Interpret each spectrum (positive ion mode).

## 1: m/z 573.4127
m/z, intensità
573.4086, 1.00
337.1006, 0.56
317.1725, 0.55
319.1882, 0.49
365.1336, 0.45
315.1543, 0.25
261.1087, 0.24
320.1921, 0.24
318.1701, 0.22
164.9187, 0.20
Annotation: Tentative composition C33H58NaO6+. This scan alone may not settle the call. RT 8.9 min.

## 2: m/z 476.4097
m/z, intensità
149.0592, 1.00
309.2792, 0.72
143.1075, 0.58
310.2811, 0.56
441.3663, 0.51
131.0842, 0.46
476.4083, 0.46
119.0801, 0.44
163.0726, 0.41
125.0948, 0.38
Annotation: Tentative composition C30H54NO3+. Some main peaks are unassigned, so the spectrum may be mixed. RT 8.9 min.

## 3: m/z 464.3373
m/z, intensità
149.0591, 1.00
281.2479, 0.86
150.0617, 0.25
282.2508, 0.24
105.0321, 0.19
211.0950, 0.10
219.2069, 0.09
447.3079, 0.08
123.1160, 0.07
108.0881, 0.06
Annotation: Tentative composition C27H46NO5+. This scan alone may not settle the call. RT 8.5 min.

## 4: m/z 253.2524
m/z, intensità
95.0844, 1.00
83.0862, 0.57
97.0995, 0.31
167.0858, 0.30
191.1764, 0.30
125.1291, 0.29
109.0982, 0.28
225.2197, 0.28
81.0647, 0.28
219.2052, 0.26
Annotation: Tentative composition C17H33O+. Some main peaks are unassigned, so the spectrum may be mixed. RT 7.9 min.

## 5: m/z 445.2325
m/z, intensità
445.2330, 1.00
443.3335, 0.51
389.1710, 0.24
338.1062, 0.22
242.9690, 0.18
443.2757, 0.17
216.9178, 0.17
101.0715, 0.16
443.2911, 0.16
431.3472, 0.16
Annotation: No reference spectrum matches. Formula: undetermined. Small ions: 101.0715 C4H9N2O+. RT 9.8 min.

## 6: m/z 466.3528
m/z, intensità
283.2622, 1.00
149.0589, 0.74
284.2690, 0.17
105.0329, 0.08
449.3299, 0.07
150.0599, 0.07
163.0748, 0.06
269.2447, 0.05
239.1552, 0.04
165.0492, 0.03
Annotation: Likely 2-(2-hexadecanoyloxyethoxy)ethyl benzoate, CCCCCCCCCCCCCCCC(=O)OCCOCCOC(=O)c1ccccc1 or a close isomer (C27H44O5, [M+NH4]+). RT 8.8 min.
Chance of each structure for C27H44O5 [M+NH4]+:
- 75% 2-(2-hexadecanoyloxyethoxy)ethyl benzoate, CCCCCCCCCCCCCCCC(=O)OCCOCCOC(=O)c1ccccc1
- 25% none of these

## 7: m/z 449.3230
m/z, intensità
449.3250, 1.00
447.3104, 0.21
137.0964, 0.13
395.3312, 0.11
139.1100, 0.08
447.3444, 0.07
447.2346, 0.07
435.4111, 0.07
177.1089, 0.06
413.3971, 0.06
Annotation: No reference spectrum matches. Formula: undetermined. Small ions: 137.0964 C9H13O+. RT 7.9 min.

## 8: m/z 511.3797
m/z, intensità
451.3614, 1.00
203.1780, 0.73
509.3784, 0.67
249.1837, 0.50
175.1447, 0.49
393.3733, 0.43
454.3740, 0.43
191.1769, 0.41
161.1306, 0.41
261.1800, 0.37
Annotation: Fragment formulas: 249.1837 C16H25O2+, 203.1780 C15H23+. Tentative composition C33H51O4+. Some main peaks are unassigned, so the spectrum may be mixed. RT 8.1 min.

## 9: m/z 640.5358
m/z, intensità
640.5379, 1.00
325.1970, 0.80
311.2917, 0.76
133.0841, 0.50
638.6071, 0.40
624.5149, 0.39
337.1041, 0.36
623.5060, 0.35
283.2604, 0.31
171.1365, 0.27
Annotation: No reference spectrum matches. Formula: undetermined. Precursor loses NH3 to 623.5060. RT 8.6 min.

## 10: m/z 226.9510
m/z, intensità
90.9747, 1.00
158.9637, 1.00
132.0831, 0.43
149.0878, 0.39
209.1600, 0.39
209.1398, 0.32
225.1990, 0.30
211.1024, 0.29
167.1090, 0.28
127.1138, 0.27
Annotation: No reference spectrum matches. Formula: undetermined. RT 9.7 min.

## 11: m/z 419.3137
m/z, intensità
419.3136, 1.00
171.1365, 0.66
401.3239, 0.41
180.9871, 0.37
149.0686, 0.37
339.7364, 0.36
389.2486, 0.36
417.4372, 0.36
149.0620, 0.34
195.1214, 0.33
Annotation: Tentative composition C24H44NaO4+. Another ion of the same compound would help confirm this. Some main peaks are unassigned, so the spectrum may be mixed. RT 8.4 min.

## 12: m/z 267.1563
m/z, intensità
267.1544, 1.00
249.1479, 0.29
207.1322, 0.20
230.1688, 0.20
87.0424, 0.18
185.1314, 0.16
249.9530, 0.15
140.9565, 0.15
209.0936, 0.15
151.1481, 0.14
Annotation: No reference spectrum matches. Formula: undetermined. Small ions: 151.1481 C11H19+. RT 9.8 min.

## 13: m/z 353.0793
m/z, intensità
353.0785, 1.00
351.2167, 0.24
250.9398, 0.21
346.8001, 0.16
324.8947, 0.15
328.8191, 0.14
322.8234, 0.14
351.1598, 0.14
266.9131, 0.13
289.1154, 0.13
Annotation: Tentative composition C18H18KO5+. Another ion of the same compound would help confirm this. Some main peaks are unassigned, so the spectrum may be mixed. RT 10.0 min.

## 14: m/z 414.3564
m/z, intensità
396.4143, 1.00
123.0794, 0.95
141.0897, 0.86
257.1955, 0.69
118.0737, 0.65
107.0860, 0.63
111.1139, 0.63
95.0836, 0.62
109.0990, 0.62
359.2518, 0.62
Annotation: Tentative composition C24H48NO4+. This scan alone may not settle the call. RT 8.4 min.

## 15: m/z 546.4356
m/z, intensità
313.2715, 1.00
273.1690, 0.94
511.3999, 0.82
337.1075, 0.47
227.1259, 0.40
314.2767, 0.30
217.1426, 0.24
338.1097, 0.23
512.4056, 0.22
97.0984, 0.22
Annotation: Tentative composition C30H60NO7+. RT 8.7 min.

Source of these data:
Organism or sample type: Homo sapiens
Instrument: maXis
Preparation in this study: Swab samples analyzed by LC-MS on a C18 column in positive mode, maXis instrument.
Material: skin swab, head
Method: C18 column, positive mode, maXis
Study: Surferbiome London
MassIVE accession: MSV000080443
